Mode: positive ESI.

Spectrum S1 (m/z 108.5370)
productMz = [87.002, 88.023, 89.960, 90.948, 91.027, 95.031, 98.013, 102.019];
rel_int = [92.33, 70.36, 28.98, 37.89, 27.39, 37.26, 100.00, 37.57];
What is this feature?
Likely inorganic or metal-containing ion. This scan alone may not settle the call. It comes off at 600 s.

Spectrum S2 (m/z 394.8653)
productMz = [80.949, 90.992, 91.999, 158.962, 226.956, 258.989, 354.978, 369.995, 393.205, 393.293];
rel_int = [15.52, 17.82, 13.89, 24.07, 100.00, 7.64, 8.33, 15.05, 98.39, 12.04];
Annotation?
Likely salt cluster ion: C3H7O8Cl2Na5K+. It comes off at 583 s.

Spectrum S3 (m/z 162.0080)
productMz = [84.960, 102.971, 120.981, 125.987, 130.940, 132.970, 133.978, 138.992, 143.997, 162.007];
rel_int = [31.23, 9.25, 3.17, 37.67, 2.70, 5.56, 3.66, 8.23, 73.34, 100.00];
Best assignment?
Likely inorganic or metal-containing ion. It comes off at 599 s.

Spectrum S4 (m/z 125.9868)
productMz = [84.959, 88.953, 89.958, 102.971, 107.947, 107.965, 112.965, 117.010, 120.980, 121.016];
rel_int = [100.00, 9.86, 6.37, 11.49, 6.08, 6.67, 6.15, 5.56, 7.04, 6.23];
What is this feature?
Likely inorganic or metal-containing ion. It comes off at 601 s.

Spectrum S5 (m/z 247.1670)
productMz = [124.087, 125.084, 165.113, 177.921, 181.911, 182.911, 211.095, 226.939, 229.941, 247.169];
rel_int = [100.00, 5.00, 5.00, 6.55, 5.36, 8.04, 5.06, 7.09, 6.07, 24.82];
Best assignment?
Tentative composition C12H19N6+. It comes off at 597 s.
Peak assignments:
- 247.169 = C12H19N6+ (precursor)
- 165.113 = C8H13N4+ (C4H6N2 lost)
- 125.084 = C5H9N4+ (C7H10N2 lost)
- 124.087 = C6H10N3+ (C6H9N3 lost)

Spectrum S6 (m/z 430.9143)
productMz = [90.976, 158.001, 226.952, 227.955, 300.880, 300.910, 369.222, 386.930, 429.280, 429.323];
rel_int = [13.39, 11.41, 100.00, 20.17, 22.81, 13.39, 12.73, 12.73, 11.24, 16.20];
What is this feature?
Likely inorganic or metal-containing ion. This scan alone may not settle the call. It comes off at 592 s.

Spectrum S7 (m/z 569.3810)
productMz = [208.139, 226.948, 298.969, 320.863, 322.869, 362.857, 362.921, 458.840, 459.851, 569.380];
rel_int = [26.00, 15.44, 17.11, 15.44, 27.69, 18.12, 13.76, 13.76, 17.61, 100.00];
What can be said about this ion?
Composition C33H54NaO6+; not identified further. This ion alone may not settle the call. Much of the strong signal is not assigned to this ion. It comes off at 582 s.

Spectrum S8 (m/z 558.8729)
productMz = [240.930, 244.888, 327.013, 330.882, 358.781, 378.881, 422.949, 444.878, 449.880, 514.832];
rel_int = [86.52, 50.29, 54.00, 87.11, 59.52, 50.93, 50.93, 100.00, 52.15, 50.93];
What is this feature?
Not annotated. It comes off at 594 s.

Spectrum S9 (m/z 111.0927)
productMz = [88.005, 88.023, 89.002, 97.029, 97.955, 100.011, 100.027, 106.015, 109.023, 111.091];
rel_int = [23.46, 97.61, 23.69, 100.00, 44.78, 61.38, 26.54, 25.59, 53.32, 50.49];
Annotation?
Tentative composition C6H11N2+. This scan alone may not settle the call. Much of the strong signal is not assigned to this ion. It comes off at 598 s.

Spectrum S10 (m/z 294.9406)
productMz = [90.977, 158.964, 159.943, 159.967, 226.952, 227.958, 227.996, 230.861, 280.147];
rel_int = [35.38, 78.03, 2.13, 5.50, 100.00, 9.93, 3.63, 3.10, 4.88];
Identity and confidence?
Likely salt cluster ion: C4O4F6Na3+. It comes off at 593 s.

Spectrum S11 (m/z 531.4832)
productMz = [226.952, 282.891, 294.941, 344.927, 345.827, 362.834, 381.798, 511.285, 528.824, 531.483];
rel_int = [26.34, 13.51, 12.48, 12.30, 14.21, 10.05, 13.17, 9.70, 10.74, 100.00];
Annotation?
Composition C32H64N2NaO2+; not identified further. This ion alone may not settle the call. Much of the strong signal is not assigned to this ion. It comes off at 582 s.

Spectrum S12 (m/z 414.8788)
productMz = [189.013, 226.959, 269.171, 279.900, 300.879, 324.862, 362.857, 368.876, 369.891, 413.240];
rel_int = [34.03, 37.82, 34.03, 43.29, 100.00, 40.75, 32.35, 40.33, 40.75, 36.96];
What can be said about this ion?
Neutral losses: CH2O2 to 368.876. It comes off at 593 s.

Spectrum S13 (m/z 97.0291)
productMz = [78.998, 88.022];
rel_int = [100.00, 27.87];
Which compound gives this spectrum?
Tentative composition C5H5O2+. This scan alone may not settle the call. It comes off at 600 s.

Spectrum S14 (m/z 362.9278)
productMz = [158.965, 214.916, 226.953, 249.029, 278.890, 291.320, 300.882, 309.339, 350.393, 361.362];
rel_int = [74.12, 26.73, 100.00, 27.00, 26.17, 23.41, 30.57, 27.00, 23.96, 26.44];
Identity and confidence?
Likely inorganic or metal-containing ion. This scan alone may not settle the call. It comes off at 597 s.

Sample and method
Source: Homo sapiens
MS platform: maXis
Material: facial skin swab
Clinical group: healthy
Method: C18 reverse phase, ESI positive, maXis
Extract: ethanol-water 1:1
Title: Shiseido skin samples
Tags: skin, beauty products
